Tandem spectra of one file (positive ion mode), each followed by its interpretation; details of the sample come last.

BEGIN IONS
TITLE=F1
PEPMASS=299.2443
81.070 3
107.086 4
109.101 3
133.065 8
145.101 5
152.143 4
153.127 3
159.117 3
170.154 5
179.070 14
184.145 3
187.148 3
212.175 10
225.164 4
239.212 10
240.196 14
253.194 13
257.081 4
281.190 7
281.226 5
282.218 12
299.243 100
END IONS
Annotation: Precursor loses NH3 to 282.218. Fragments with one fitting formula: 170.154 C10H20NO+, 152.143 C10H18N+, 109.101 C8H13+, 107.086 C8H11+, 81.070 C6H9+. Retention 674 s.

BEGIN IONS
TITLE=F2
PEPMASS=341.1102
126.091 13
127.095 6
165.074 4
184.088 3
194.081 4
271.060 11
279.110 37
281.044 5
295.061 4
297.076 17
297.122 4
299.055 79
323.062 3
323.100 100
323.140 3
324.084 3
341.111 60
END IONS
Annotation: Precursor loses H2O to 323.100. Fragments with one fitting formula: 126.091 C7H12NO+. Retention 663 s.

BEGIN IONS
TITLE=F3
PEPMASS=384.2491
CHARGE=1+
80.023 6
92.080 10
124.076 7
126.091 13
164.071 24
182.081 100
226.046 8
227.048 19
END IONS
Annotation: Ranked ion formulas (unconfirmed): C19H34N3O5+ (62% of fragment height). If right, neutral C19H33N3O5, [M+H]+. Under C19H34N3O5+: fragments: 182.081 C9H12NO3+, 164.071 C9H10NO2+, 126.091 C7H12NO+, 124.076 C7H10NO+. Retention 666 s.

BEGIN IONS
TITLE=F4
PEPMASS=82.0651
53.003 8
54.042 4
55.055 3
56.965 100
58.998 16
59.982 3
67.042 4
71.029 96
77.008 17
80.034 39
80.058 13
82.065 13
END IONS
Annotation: Composition C5H8N+; not identified further. This ion alone may not settle the call. Much of the strong signal is not assigned to this ion. Retention 664 s.

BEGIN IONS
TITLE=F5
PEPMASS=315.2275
55.055 11 C4H7+
83.086 17 C6H11+
84.081 60 C5H10N+
84.089 9
126.091 100 C7H12NO+
127.095 80
133.065 12 C9H9O+
177.055 8
197.136 10
237.131 26
251.146 15
251.212 36 C15H27N2O+ loss of CH2O2 + H2O
255.099 19
269.127 10
269.190 12
269.222 91 C15H29N2O2+ loss of CH2O2
279.142 36
287.138 19
297.115 18
297.152 38
297.185 14
315.228 80 precursor
END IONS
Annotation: Best ion formula, uncertain: C16H31N2O4+. Estimated probability 0.66. Retention 675 s.

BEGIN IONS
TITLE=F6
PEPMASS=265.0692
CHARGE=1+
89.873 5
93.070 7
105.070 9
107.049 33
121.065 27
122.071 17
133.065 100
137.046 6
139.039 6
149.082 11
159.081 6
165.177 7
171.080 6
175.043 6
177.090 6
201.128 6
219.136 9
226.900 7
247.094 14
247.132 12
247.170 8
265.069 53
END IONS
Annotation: Fragments with one fitting formula: 139.039 C7H7O3+, 137.046 C5H5N4O+, 122.071 C6H8N3+, 121.065 C8H9O+, 107.049 C7H7O+, 105.070 C8H9+, 93.070 C7H9+. Retention 665 s.

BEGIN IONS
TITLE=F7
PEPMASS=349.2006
126.091 5
199.148 3
206.081 13
224.091 16
267.174 6 C19H23O+ loss of CH6O4
295.169 17 C20H23O2+ loss of 3 H2O
296.100 11
299.139 4
313.180 5 C20H25O3+ loss of 2 H2O
331.190 100 C20H27O4+ loss of H2O
349.203 14 precursor
END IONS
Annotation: C20H29O5+; most likely C20H28O5 as [M+H]+. No structure assigned. Estimated probability 0.81. Retention 664 s.

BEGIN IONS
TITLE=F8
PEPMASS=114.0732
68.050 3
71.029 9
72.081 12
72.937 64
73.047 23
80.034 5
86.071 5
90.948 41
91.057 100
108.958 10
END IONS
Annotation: Not annotated. Retention 674 s.

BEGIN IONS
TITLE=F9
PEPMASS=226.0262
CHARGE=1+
126.055 4
180.021 100 C9H7ClNO+ loss of CH2O2
208.016 17 C10H7ClNO2+ loss of H2O
END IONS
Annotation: C10H9ClNO3+; most likely C10H8ClNO3 as [M+H]+. No structure assigned. Estimated probability 0.85. Retention 672 s.

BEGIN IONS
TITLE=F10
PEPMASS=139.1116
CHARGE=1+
55.018 5 C3H3O+ loss of C6H12
55.055 10 C4H7+ loss of C5H8O
56.965 100
67.055 12 C5H7+ loss of C4H8O
69.034 7 C4H5O+ loss of C5H10
69.070 24 C5H9+ loss of C4H6O
72.937 10
79.054 10 C6H7+ loss of C3H8O
81.070 31 C6H9+ loss of C3H6O
83.049 12 C5H7O+ loss of C4H8
93.070 33 C7H9+ loss of C2H6O
95.085 22 C7H11+ loss of C2H4O
97.065 15 C6H9O+ loss of C3H6
97.991 6
111.044 8
111.081 6 C7H11O+ loss of C2H4
113.964 16
116.972 7
121.028 20
121.101 28 C9H13+ loss of H2O
131.974 8
139.112 82 precursor
END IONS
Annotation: Composition C9H15O+; not identified further. Estimated probability 1.00. Retention 669 s.
Chance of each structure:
  Trans,cis-2,6-Nonadienal, CCC=CCCC=CC=O as [M+H]+, p=0.10
  4-Hydroxynonenal, CCCCCC(O)C=CC=O as [M+H-H2O]+, p=0.05
  2-prop-2-enylcyclohexan-1-one, C=CCC1CCCCC1=O as [M+H]+, p=0.03
  something else, p=0.82

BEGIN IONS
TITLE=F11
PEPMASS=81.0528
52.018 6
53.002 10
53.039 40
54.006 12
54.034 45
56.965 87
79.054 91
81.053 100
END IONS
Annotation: Not annotated. Retention 674 s.

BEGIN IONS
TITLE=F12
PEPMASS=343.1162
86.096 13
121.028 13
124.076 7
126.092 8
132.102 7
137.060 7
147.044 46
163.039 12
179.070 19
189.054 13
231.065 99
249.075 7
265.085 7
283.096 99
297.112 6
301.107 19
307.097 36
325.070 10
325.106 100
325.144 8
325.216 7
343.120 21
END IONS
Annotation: Precursor loses H2O to 325.106, C2H2O to 301.107, C2H4O2 to 283.096. Fragments with one fitting formula: 132.102 C6H14NO2+, 126.092 C7H12NO+, 124.076 C7H10NO+, 86.096 C5H12N+. Retention 673 s.

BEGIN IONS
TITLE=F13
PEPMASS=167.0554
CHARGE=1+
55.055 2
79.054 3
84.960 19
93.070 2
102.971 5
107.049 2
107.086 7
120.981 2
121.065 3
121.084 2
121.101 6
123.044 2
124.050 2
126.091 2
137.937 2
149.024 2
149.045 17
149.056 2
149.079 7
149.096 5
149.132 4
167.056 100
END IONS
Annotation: Best ion formula, uncertain: C6H7N4O2+. This scan alone may not settle the call. Retention 665 s.

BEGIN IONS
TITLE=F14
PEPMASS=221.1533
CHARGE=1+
67.054 10 C5H7+
81.070 10 C6H9+
91.054 10 C7H7+
92.079 9
95.085 10 C7H11+
105.070 16 C8H9+
119.085 30 C9H11+
137.096 9 C9H13O+ loss of C5H8O
161.060 14
161.096 9 C11H13O+ loss of C3H8O
161.132 51 C12H17+ loss of C2H4O2
165.091 10 C10H13O2+ loss of C4H8
175.075 54
175.111 13 C12H15O+ loss of C2H6O
175.148 33 C13H19+ loss of CH2O2
177.091 11 C11H13O2+ loss of C3H8
180.021 16
185.133 16 C14H17+ loss of 2 H2O
193.159 11 C13H21O+ loss of CO
203.070 24
203.144 34 C14H19O+ loss of H2O
221.152 100 precursor
END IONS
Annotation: Composition C14H21O2+; not identified further. Estimated probability 1.00. Retention 673 s.

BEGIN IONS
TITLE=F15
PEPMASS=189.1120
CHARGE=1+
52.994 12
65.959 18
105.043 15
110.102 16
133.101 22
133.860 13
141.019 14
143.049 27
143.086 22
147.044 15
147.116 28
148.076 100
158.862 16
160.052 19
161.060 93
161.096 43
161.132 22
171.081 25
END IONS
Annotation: Best ion formula, uncertain: C9H17O4+. This scan alone may not settle the call. Retention 668 s.

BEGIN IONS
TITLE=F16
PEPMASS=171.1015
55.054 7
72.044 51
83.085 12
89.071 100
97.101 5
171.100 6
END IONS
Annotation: Composition C9H15O3+; not identified further. Retention 664 s.

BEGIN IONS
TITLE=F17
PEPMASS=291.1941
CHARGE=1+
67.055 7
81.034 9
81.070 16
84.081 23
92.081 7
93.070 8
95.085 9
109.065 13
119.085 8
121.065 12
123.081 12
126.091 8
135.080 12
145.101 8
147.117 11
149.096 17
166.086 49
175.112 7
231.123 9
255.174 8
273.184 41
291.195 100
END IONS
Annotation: Precursor loses H2O to 273.184, 2 H2O to 255.174. Fragments with one fitting formula: 149.096 C10H13O+, 147.117 C11H15+, 145.101 C11H13+, 135.080 C9H11O+, 126.091 C7H12NO+, 123.081 C8H11O+, 121.065 C8H9O+, 119.085 C9H11+, 109.065 C7H9O+, 95.085 C7H11+, 93.070 C7H9+, 84.081 C5H10N+, 81.070 C6H9+, 81.034 C5H5O+, 67.055 C5H7+. Possible markers: 84.081 (lysine or pipecolate immonium). Retention 666 s.

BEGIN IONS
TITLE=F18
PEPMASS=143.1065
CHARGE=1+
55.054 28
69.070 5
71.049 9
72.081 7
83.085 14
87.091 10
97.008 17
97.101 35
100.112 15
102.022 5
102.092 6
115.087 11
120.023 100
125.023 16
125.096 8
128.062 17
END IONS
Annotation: C8H15O2+; most likely C8H14O2 as [M+H]+. No structure assigned. Retention 670 s.

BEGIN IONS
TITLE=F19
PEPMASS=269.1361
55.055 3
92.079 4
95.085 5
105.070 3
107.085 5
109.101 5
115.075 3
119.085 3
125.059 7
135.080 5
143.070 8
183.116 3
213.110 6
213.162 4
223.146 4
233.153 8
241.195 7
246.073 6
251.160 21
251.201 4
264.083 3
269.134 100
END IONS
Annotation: Fragments with one fitting formula: 143.070 C7H11O3+, 135.080 C9H11O+, 125.059 C7H9O2+, 119.085 C9H11+, 115.075 C6H11O2+, 109.101 C8H13+, 107.085 C8H11+, 105.070 C8H9+, 95.085 C7H11+, 55.055 C4H7+. Retention 666 s.

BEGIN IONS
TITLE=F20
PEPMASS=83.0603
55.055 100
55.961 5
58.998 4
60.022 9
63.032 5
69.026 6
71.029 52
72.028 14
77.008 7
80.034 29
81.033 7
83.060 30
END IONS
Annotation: C4H7N2+; most likely C4H6N2 as [M+H]+. No structure assigned. Retention 670 s.

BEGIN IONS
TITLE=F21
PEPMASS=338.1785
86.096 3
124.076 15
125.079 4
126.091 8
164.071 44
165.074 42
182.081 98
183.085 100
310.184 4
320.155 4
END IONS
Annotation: Best ion formula, uncertain: C17H25N2O5+. What was isolated is the M+1 isotope of that ion. Estimated probability 0.55. Retention 663 s.

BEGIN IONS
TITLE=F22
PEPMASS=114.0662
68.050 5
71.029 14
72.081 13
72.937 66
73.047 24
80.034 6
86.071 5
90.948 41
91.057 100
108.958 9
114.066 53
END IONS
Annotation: Best ion formula, uncertain: C4H8N3O+. The call may need more than this one scan. Much of the strong signal is not assigned to this ion. Retention 676 s.

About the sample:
Source: Homo sapiens
Preparation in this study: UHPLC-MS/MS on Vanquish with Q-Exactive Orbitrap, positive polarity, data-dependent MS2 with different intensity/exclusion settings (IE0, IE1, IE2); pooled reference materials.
Extract: wet
Material: stool
Method: LC-MS/MS positive, data-dependent MS2 setting IE1
Treatment: omnivore diet
Project: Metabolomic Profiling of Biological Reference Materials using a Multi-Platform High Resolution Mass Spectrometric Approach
Tags: Metabolomics, Biofluid
